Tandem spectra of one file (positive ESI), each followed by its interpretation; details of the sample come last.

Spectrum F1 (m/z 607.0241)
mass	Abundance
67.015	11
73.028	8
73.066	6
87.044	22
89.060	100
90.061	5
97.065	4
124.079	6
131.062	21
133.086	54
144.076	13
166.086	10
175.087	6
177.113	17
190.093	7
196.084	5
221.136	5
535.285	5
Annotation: No confident formula. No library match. Observed at 12.6 min.

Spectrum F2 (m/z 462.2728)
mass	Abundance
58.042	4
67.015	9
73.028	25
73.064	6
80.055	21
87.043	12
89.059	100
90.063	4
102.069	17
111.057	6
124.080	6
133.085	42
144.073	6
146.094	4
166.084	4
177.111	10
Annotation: No confident formula. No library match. Observed at 12.6 min.

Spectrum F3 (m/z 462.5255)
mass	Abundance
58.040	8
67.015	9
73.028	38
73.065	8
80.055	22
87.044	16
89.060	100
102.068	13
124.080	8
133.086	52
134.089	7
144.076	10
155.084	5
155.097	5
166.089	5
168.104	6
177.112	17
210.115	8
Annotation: No confident formula. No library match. Observed at 12.7 min.

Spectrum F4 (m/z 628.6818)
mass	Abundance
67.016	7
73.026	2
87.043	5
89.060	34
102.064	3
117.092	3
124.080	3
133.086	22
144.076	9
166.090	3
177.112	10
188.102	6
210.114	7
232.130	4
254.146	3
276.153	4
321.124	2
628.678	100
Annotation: No confident formula. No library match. Observed at 12.7 min.

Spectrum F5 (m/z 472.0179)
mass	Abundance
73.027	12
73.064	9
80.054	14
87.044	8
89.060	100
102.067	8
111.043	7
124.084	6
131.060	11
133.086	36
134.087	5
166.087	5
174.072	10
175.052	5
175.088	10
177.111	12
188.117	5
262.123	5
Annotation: No confident formula. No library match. Observed at 12.7 min.

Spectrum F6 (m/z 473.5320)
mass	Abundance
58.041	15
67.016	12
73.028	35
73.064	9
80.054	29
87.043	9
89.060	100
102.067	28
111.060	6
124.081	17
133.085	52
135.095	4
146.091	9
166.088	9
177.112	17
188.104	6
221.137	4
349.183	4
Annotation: No confident formula. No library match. Observed at 12.7 min.

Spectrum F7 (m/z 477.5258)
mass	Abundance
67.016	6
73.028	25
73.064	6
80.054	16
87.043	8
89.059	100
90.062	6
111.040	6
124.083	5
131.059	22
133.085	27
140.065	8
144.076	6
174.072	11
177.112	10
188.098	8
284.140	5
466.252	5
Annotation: No confident formula. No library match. Observed at 12.7 min.

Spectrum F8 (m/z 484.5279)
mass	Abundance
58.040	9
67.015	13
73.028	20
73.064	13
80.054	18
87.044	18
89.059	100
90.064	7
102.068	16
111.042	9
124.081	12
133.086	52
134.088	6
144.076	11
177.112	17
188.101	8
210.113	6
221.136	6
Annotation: No confident formula. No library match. Observed at 12.7 min.

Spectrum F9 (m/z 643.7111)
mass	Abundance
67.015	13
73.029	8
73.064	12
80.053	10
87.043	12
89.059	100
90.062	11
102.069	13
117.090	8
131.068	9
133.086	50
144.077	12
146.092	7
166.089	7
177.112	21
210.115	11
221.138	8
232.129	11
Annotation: No confident formula. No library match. Observed at 12.8 min.

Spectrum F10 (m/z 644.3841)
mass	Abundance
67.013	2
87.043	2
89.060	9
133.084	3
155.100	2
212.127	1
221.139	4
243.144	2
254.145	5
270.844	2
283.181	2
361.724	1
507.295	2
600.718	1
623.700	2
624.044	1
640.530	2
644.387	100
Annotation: No confident formula. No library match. Observed at 12.8 min.

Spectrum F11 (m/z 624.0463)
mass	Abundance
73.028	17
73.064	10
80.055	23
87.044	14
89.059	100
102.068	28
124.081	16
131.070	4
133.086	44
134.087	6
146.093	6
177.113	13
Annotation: No confident formula. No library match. Observed at 12.8 min.

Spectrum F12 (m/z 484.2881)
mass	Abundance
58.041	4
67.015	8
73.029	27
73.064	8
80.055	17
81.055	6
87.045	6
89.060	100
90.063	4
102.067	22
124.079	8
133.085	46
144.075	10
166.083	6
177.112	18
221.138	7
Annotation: No confident formula. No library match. Observed at 12.8 min.

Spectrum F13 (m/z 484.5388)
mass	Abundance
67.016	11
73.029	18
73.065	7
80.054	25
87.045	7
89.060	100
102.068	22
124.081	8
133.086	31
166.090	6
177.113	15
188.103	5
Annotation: No confident formula. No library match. Observed at 12.8 min.

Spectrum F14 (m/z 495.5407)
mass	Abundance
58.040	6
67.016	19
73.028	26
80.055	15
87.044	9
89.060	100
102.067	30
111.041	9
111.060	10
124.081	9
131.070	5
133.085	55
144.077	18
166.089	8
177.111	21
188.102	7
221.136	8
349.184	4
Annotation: No confident formula. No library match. Observed at 12.8 min.

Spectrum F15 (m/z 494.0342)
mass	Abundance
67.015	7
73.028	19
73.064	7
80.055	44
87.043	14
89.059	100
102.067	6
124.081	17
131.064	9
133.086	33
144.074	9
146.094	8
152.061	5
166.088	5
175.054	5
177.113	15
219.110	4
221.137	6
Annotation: No confident formula. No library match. Observed at 12.8 min.

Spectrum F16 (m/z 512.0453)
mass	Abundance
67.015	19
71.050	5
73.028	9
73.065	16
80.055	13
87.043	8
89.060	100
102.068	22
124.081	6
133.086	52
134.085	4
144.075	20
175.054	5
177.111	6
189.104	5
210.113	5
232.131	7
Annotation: No confident formula. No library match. Observed at 12.9 min.

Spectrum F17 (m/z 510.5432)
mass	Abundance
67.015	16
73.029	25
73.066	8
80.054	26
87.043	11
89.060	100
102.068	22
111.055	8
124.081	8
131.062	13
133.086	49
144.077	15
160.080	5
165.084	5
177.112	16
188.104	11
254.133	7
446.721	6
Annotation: No confident formula. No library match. Observed at 12.9 min.

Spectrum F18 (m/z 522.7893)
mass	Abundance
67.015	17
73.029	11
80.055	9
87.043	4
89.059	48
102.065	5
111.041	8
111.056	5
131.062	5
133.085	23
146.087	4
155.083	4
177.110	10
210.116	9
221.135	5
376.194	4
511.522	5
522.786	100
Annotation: No confident formula. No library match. Observed at 12.9 min.

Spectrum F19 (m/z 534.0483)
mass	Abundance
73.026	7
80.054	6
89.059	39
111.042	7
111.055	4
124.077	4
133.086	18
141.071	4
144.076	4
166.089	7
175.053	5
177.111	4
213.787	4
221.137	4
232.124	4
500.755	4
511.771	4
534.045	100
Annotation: Tentative formulas, best first: C14H22N3O15P2+ (score 0.10, explains 76%). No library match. Observed at 12.9 min.

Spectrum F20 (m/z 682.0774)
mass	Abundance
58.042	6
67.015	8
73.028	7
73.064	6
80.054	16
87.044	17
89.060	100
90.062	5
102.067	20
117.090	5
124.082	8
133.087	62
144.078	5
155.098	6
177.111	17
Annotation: No confident formula. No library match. Observed at 13.0 min.

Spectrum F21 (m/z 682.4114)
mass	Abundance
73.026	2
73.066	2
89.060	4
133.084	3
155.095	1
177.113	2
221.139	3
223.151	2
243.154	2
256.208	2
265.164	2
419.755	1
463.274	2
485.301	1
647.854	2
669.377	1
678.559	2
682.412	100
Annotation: No confident formula. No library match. Observed at 13.0 min.

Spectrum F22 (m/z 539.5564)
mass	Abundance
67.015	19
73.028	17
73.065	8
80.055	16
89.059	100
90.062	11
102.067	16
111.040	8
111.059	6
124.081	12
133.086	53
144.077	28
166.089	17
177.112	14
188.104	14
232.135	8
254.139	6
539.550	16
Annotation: No confident formula. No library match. Observed at 13.0 min.

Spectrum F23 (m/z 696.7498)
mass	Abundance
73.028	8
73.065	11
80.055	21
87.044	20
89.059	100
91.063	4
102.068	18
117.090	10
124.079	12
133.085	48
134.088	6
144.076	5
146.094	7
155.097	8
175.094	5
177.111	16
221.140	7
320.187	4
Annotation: No confident formula. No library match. Observed at 13.0 min.

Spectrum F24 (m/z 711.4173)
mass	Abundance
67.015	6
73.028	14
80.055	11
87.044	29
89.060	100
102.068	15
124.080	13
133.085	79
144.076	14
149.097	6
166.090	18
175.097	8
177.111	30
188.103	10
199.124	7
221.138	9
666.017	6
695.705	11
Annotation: No confident formula. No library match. Observed at 13.0 min.

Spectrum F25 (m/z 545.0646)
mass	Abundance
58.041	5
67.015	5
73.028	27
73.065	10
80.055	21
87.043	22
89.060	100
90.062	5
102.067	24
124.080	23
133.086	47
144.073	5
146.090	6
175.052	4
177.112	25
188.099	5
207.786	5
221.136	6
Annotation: No confident formula. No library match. Observed at 13.0 min.

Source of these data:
Mass spectrometer: 6545 Q-TOF LC/MS
Study design: Bronchoalveolar lavage fluid from mice with or without induced acute respiratory distress syndrome (ARDS) was profiled by untargeted metabolomics. ARDS mice were treated with engineered extracellular vesicles carrying IL10 or IL4, compared with LPS-only and sham groups and healthy controls.
Run type: pooled QC
Data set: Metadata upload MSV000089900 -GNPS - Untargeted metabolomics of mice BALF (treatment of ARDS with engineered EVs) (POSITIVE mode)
